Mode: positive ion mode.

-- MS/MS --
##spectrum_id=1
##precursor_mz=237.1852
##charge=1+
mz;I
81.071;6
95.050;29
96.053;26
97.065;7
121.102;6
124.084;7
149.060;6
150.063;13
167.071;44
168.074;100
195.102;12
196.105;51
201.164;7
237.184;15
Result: Ion C15H25O2+, likely [M+H]+ of C15H24O2; structure open. Some main peaks are unassigned, so the spectrum may be mixed. Retention 8.2 min.

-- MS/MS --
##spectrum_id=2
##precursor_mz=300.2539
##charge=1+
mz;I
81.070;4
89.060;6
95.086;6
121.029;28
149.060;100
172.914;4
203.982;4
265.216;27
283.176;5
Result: Best ion formula, uncertain: C17H34NO3+. Retention 8.2 min.

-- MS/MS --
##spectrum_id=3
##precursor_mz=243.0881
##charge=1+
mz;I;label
81.071;4;
83.086;3;
95.086;6;
97.102;3;
107.086;2;
109.102;6;
123.117;3;
147.117;2;
172.087;20;C10H10N3+ (loss of C2HNO2)
189.164;3;
198.067;3;C11H8N3O+ (loss of CH3NO)
200.082;4;C11H10N3O+ (loss of HNCO)
216.077;16;C11H10N3O2+ (loss of HCN)
243.088;100;C12H11N4O2+ precursor
Result: Tentatively lumichrome, Cc1cc2nc3[nH]c(=O)[nH]c(=O)c3nc2cc1C (C12H10N4O2, [M+H]+). Class: Pteridines and derivatives. Retention 8.3 min.
Possible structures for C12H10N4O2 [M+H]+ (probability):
- 0.63 lumichrome, Cc1cc2nc3[nH]c(=O)[nH]c(=O)c3nc2cc1C
- 0.12 8,9-dimethyl-1H-pyrimido[5,4-c]cinnoline-2,4-dione, Cc1cc2nnc3c(=O)[nH]c(=O)[nH]c3c2cc1C
- 0.05 1,8-dimethylbenzo[g]pteridine-2,4-dione, Cc1ccc2nc3c(=O)[nH]c(=O)n(C)c3nc2c1
- 0.20 not listed

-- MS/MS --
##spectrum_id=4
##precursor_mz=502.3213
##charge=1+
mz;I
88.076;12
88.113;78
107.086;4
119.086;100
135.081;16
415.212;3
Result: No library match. Ranked ion formulas (unconfirmed): C26H48NO6S+ (score 0.64, explains 95%). If C26H48NO6S+: fragment formulas: 135.081 C9H11O+, 119.086 C9H11+, 88.113 C5H14N+, 88.076 C4H10NO+. Retention 8.3 min.

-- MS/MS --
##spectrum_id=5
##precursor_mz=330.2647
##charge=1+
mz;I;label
79.055;25;C6H7+
81.071;52;C6H9+
90.977;100;
93.070;34;C7H9+
95.086;29;C7H11+
107.086;24;C8H11+
109.102;56;C8H13+
119.086;20;C9H11+
121.102;22;C9H13+
139.112;19;C9H15O+
155.107;31;C9H15O2+
173.118;41;C9H17O3+
220.935;70;
277.216;46;C18H29O2+ (loss of 2 H2O + NH3)
Result: Ion C18H36NO4+, likely [M+NH4]+ of C18H32O4; structure open. Retention 8.4 min.

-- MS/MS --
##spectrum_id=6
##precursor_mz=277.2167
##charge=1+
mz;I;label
79.055;21;C6H7+
81.071;24;C6H9+
84.960;41;
93.071;41;C7H9+
95.086;20;C7H11+
107.086;30;C8H11+
121.101;22;C9H13+
135.117;24;C10H15+
147.117;15;C11H15+
149.133;22;C11H17+
212.947;79;
230.958;46;
259.115;26;
277.216;100;C18H29O2+ precursor
Result: Composition C18H29O2+; not identified further. Retention 8.4 min.

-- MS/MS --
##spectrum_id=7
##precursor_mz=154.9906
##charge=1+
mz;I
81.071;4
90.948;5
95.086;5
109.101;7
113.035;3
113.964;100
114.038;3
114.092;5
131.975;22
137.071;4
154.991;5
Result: Likely iron adduct ion: FeC4H7N2O+. Retention 8.5 min.

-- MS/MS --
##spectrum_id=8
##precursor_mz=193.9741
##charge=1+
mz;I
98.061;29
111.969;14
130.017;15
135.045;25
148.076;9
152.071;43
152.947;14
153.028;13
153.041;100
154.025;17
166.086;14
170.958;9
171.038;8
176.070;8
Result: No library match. No confident formula. Retention 8.6 min.

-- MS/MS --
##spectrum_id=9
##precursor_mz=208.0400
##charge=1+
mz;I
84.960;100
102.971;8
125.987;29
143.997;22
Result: Likely calcium adduct ion: CaC7H10N3O2+. Retention 8.6 min.

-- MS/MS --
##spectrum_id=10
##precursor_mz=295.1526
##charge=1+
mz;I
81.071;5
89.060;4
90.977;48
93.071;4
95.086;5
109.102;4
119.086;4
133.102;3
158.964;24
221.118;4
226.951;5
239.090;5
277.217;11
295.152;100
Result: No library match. No confident formula. Mass differences fit C4H8 to 239.090. Small ions: 133.102 C10H13+, 119.086 C9H11+, 109.102 C8H13+, 95.086 C7H11+, 93.071 C7H9+, 89.060 C4H9O2+, 81.071 C6H9+. Retention 8.7 min.

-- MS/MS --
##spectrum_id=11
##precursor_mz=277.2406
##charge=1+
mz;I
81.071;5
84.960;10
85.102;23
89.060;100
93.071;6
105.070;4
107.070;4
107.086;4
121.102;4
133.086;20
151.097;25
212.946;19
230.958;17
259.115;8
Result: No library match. No confident formula. Small ions: 85.102 C6H13+. Retention 8.7 min.

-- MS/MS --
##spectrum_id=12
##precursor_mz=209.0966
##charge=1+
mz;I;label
84.960;69;
85.964;9;
91.055;5;C7H7+
102.971;5;
103.055;84;C8H7+
125.987;14;
126.990;9;
131.049;100;C9H7O+ (loss of C6H6)
143.997;11;
145.001;7;
181.099;5;
191.086;4;
209.096;80;C15H13O+ precursor
Result: Tentatively Chalcone, O=C(C=Cc1ccccc1)c1ccccc1 (C15H12O, [M+H]+). Retention 8.7 min.
Possible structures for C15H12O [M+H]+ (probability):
- 0.59 Chalcone, O=C(C=Cc1ccccc1)c1ccccc1
- 0.05 3,3-diphenylprop-1-en-1-one, O=C=CC(c1ccccc1)c1ccccc1
- 0.36 not listed

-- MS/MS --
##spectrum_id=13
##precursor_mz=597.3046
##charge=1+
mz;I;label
79.055;7;C6H7+
81.071;26;C6H9+
83.086;6;C6H11+
93.070;11;C7H9+
95.086;24;C7H11+
98.985;21;H4O4P+
105.071;6;C8H9+
107.086;8;C8H11+
109.102;13;C8H13+
121.101;10;C9H13+
123.118;7;C9H15+
155.011;32;C3H8O5P+
263.238;9;C18H31O+
337.274;100;C21H37O3+
Result: Tentatively the lipid LPI 18:2 (C27H49O12P, [M+H]+). Retention 8.9 min.

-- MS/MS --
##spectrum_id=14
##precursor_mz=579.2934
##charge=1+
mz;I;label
81.071;31;C6H9+
93.071;10;C7H9+
95.086;32;C7H11+
98.985;45;H4O4P+
107.086;11;C8H11+
109.102;14;C8H13+
121.102;8;C9H13+
123.117;8;C9H15+
147.117;7;C11H15+
155.011;100;C3H8O5P+
245.227;10;C18H29+
263.237;15;C18H31O+
317.064;7;C9H18O10P+
337.274;55;C21H37O3+
Result: Best ion formula, uncertain: C27H48O11P+. Class: Glycerophospholipids. Retention 8.9 min.

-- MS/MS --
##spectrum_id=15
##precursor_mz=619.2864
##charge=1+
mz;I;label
81.071;20;C6H9+
83.086;9;C6H11+
95.086;15;C7H11+
107.086;9;C8H11+
176.993;19;C3H7NaO5P+
203.053;21;C6H12NaO6+
265.009;43;C6H11NaO8P+
283.019;78;C6H13NaO9P+
337.275;23;C21H37O3+
377.265;10;
439.223;91;C21H37NaO6P+
457.234;8;C21H39NaO7P+
601.278;9;C27H47NaO11P+ (loss of H2O)
619.286;100;C27H49NaO12P+ precursor
Result: Tentatively the lipid LPI 18:2 (C27H49O12P, [M+Na]+). Retention 8.9 min.

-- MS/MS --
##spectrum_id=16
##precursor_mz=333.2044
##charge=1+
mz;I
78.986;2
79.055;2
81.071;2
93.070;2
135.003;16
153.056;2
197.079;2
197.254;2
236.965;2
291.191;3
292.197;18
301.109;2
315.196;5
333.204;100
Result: Best ion formula, uncertain: C18H30NaO4+. This spectrum alone may not be enough to confirm it. Retention 8.9 min.

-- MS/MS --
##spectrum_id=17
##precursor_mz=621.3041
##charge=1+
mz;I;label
81.071;49;C6H9+
91.055;80;C7H7+
93.071;54;C7H9+
95.086;51;C7H11+
98.985;90;H4O4P+
105.070;64;C8H9+
119.086;65;C9H11+
131.086;43;C10H11+
133.101;55;C10H13+
155.011;97;C3H8O5P+
203.180;44;C15H23+
269.227;66;C20H29+
287.237;50;C20H31O+
361.274;100;C23H37O3+
Result: Tentatively the lipid LPI 20:4 (C29H49O12P, [M+H]+). Retention 8.9 min.

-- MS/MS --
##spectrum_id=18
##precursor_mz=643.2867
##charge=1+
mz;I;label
79.055;11;C6H7+
81.071;11;C6H9+
91.055;20;C7H7+
93.071;10;C7H9+
105.070;13;C8H9+
119.086;11;C9H11+
176.993;31;C3H7NaO5P+
203.053;16;C6H12NaO6+
265.009;40;C6H11NaO8P+
283.019;85;C6H13NaO9P+
401.266;13;
463.223;92;C23H37NaO6P+
625.274;9;
643.286;100;C29H49NaO12P+ precursor
Result: Tentatively the lipid LPI 20:4 (C29H49O12P, [M+Na]+). Retention 8.9 min.

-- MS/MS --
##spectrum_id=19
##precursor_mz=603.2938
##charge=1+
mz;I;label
81.071;23;C6H9+
91.055;23;C7H7+
95.086;20;C7H11+
98.985;64;H4O4P+
105.070;28;C8H9+
119.086;31;C9H11+
131.086;21;C10H11+
133.101;31;C10H13+
155.011;100;C3H8O5P+
171.117;22;C13H15+
185.133;22;C14H17+
203.180;23;C15H23+
269.227;51;C20H29+
287.237;44;C20H31O+
Result: Best ion formula, uncertain: C29H48O11P+. Retention 8.9 min.

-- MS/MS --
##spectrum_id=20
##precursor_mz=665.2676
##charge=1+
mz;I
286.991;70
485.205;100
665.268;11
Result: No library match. Ranked ion formulas (unconfirmed): C30H41N4O13+ (score 0.09, explains 79%). Mass differences fit C6H12O6 to 485.205. Retention 8.9 min.

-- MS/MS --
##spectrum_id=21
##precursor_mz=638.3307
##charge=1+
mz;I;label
81.071;29;C6H9+
91.055;35;C7H7+
93.071;20;C7H9+
95.086;30;C7H11+
98.985;45;H4O4P+
105.071;32;C8H9+
119.086;32;C9H11+
131.086;21;C10H11+
133.101;26;C10H13+
155.011;50;C3H8O5P+
203.180;22;C15H23+
269.227;43;C20H29+
287.238;29;C20H31O+
361.274;100;C23H37O3+
Result: Tentatively the lipid LPI 20:4 (C29H49O12P, [M+NH4]+). Retention 8.9 min.

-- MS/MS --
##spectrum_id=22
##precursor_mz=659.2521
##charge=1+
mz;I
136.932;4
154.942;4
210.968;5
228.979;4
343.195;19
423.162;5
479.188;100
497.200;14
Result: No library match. No confident formula. Mass differences fit C6H10O5 to 497.200, C6H12O6 to 479.188. Retention 8.9 min.

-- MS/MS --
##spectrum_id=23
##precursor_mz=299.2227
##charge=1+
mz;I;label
81.071;40;C6H9+
83.086;25;C6H11+
93.071;37;C7H9+
95.086;35;C7H11+
97.102;28;C7H13+
107.086;25;C8H11+
119.086;23;C9H11+
121.102;61;C9H13+
133.101;27;C10H13+
135.117;37;C10H15+
217.196;28;C16H25+ (loss of CH6O4)
263.201;100;C17H27O2+ (loss of 2 H2O)
282.279;90;
299.224;66;C17H31O4+ precursor
Result: Composition C17H31O4+; not identified further. Retention 9.0 min.

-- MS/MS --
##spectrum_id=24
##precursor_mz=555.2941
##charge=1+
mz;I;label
81.034;3;
81.071;12;C6H9+
83.086;7;C6H11+
85.102;8;C6H13+
95.086;16;C7H11+
97.102;4;
98.985;38;H4O4P+
109.029;4;
109.102;8;C8H13+
123.117;4;C9H15+
155.011;100;C3H8O5P+
239.237;6;C16H31O+
313.274;83;C19H37O3+
317.064;5;C9H18O10P+
Result: Probably LPI 16:0, C25H49O12P, as [M+H-H2O]+. Retention 9.1 min.

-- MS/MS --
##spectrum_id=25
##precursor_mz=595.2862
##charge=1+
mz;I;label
81.071;7;C6H9+
91.958;6;
95.086;7;C7H11+
176.993;20;C3H7NaO5P+
203.053;13;C6H12NaO6+
265.008;31;C6H11NaO8P+
283.019;92;C6H13NaO9P+
310.867;12;
310.898;10;
313.275;66;C19H37O3+
375.244;7;
415.223;100;C19H37NaO6P+
577.273;15;
595.286;93;C25H49NaO12P+ precursor
Result: Probably LPI 16:0, C25H49O12P, as [M+Na]+. Retention 9.1 min.

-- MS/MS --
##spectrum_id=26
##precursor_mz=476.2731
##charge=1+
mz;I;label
89.060;14;C4H9O2+
120.967;12;
133.086;10;C6H13O3+
145.998;4;
176.993;3;
195.003;7;C3H9NaO6P+
313.274;31;C19H37O3+
353.266;5;
415.222;32;C19H37NaO6P+ (loss of C2H7NO)
433.233;100;C19H39NaO7P+ (loss of C2H5N)
476.270;24;
Result: Tentatively the lipid LPE 16:0 (C21H44NO7P, [M+Na]+). Retention 9.2 min.

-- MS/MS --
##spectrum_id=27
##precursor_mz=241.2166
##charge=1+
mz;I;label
79.055;5;C6H7+
81.071;32;C6H9+
83.086;13;C6H11+
93.070;11;C7H9+
95.086;29;C7H11+
97.102;8;C7H13+
107.086;11;C8H11+
109.102;30;C8H13+
121.102;11;C9H13+
123.117;20;C9H15+
135.117;15;
149.133;11;
163.148;5;C12H19+ (loss of C3H10O2)
241.216;100;C15H29O2+ precursor
Result: Ion C15H29O2+, likely [M+H]+ of C15H28O2; structure open. Retention 9.2 min.

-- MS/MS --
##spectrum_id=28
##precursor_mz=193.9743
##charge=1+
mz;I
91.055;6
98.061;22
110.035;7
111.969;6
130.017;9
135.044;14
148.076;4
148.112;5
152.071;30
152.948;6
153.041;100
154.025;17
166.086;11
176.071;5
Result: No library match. No confident formula. Retention 9.3 min.

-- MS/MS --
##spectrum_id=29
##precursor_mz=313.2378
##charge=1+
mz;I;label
81.071;18;C6H9+
83.086;12;C6H11+
93.071;17;C7H9+
95.086;20;C7H11+
97.102;12;C7H13+
107.086;14;C8H11+
121.102;24;C9H13+
135.117;18;C10H15+
249.221;21;C17H29O+ (loss of CH2O2 + H2O)
277.217;60;C18H29O2+ (loss of 2 H2O)
282.280;100;
295.226;13;
296.295;52;
313.238;51;C18H33O4+ precursor
Result: Composition C18H33O4+; not identified further. Retention 9.3 min.

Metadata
Source: Mus musculus
Acquired on: Q Exactive
Preparation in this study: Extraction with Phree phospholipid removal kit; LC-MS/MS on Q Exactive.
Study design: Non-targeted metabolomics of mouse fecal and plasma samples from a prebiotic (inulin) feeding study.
Extract: Phree phospholipid removal kit
Treatment: inulin prebiotic
Material: plasma
Data set: Plasma and Fecal Samples
